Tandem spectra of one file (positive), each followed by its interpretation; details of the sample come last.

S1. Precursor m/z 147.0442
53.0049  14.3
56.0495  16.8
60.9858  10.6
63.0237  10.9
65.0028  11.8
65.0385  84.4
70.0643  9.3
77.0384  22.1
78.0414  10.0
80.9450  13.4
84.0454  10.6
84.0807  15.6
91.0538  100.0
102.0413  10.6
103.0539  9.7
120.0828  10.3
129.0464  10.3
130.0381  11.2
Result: Fragments with one fitting formula: 103.0539 C8H7+, 91.0538 C7H7+, 84.0807 C5H10N+, 77.0384 C6H5+, 65.0385 C5H5+, 63.0237 C5H3+, 56.0495 C3H6N+. tR 122 s.

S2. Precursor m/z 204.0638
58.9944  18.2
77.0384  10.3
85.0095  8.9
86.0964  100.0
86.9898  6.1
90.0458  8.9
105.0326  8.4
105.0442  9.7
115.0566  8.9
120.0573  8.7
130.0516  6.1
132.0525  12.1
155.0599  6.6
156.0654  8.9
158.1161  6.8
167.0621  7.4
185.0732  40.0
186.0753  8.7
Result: Fragments with one fitting formula: 77.0384 C6H5+. tR 125 s.

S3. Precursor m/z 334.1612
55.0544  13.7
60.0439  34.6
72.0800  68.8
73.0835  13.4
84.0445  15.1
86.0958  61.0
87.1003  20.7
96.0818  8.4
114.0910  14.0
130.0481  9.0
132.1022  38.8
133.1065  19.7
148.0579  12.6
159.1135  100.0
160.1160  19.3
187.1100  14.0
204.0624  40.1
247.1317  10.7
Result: [M+H]+ of C13H23N3O7; a weak lead is Ser-Val-Glu, CC(C)C(NC(=O)C(N)CO)C(=O)NC(CCC(=O)O)C(=O)O or something close to it. Class: Polypeptides. tR 125 s.
Fragment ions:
- 55.0544 C4H7+
- 60.0439 C2H6NO+
- 72.0800 C4H10N+
- 84.0445 C4H6NO+
- 86.0958 C5H12N+
- 96.0818 C6H10N+
- 114.0910 C6H12NO+
- 132.1022 C6H14NO2+
- 159.1135 C7H15N2O2+
- 187.1100 C11H13N3+•
- 204.0624 C6H10N3O5+
Candidates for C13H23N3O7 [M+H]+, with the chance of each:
- Ser-Val-Glu, CC(C)C(NC(=O)C(N)CO)C(=O)NC(CCC(=O)O)C(=O)O, p=0.51
- not listed, p=0.49

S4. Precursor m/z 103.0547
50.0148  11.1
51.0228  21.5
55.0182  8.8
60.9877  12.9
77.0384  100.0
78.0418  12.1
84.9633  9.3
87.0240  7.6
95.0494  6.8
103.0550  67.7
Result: Composition C8H7+; not identified further. A better scan would help confirm this. tR 126 s.
Fragment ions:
- 50.0148 C4H2+•
- 51.0228 C4H3+ (C4H4 lost)
- 77.0384 C6H5+ (C2H2 lost)
- 103.0550 C8H7+ (precursor)

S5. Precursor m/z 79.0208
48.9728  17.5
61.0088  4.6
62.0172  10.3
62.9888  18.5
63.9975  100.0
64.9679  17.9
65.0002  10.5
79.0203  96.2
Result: Likely Dimethyl sulfoxide, C[S+](C)[O-] (C2H6OS, [M+H]+). A better scan would help confirm this. tR 127 s.
Candidates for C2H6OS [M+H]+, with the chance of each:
- Dimethyl sulfoxide, C[S+](C)[O-], p=0.84
- not listed, p=0.16

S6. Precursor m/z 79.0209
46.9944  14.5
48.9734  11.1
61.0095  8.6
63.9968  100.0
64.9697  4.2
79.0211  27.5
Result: Composition C2H7OS+; not identified further. A better scan would help confirm this. tR 128 s.

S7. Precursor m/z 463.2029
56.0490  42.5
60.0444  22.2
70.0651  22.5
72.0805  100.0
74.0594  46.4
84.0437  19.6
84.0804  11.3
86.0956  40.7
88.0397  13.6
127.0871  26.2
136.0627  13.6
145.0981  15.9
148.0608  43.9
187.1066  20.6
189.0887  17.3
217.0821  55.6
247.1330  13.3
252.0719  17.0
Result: C18H31N4O10+; most likely C18H30N4O10 as [M+H]+. No structure assigned. A better scan would help confirm this. tR 129 s.
Fragment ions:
- 56.0490 C3H6N+
- 60.0444 C2H6NO+
- 70.0651 C4H8N+
- 72.0805 C4H10N+
- 74.0594 C3H8NO+
- 84.0437 C4H6NO+
- 84.0804 C5H10N+
- 86.0956 C5H12N+
- 88.0397 C3H6NO2+
- 127.0871 C6H11N2O+
- 136.0627 C7H8N2O+•
- 145.0981 C6H13N2O2+
- 148.0608 C5H10NO4+
- 217.0821 C8H13N2O5+
- 247.1330 C15H19O3+
- 252.0719 C8H14NO8+

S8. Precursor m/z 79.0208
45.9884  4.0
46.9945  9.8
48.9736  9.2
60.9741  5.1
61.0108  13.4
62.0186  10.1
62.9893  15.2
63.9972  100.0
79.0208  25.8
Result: Likely Dimethyl sulfoxide, C[S+](C)[O-] (C2H6OS, [M+H]+). tR 130 s.
Fragment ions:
- 46.9945 CH3S+ (CH4O lost)
- 48.9736 HOS+ (C2H6 lost)
- 61.0108 C2H5S+ (H2O lost)
- 62.9893 CH3OS+ (CH4 lost)
- 79.0208 C2H7OS+ (precursor)
Candidates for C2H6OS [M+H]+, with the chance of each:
- Dimethyl sulfoxide, C[S+](C)[O-], p=0.78
- not listed, p=0.22

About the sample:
Species: Pseudomonas aeruginosa
Acquired on: timsTOF Pro
Sample: method: reversed-phase C18 LC-MS, ESI positive, timsTOF Pro; strain: isolate Psae1837; medium: LB medium; time: grown to OD600 about 2; extract: methanol; material: bacterial cell pellet
Project: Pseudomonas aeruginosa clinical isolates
Keywords: Pseudomonas aeruginosa
